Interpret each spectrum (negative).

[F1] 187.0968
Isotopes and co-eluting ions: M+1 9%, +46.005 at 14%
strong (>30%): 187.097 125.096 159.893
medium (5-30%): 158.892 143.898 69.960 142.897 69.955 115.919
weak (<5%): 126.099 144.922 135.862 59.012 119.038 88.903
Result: Likely inorganic or metal-containing ion. A better scan would help confirm this. RT 1572 s. CE 21.5.

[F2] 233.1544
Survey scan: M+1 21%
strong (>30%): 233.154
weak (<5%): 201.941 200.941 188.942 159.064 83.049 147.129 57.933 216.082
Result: Likely inorganic or metal-containing ion. A better scan would help confirm this. RT 1571 s. CE 21.5.

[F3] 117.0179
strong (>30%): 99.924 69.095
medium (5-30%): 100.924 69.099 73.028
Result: Likely inorganic or metal-containing ion. A better scan would help confirm this. The spectrum may be mixed. RT 1572 s. CE 21.5.

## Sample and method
Source: Solanum lycopersicum
MS platform: Thermo Q Exactive Plus Orbitrap
Treatment: hypoxia (48 h waterlogging)
Method: C30 reversed phase, negative mode
Material: roots
Strain: Moneymaker
Extract: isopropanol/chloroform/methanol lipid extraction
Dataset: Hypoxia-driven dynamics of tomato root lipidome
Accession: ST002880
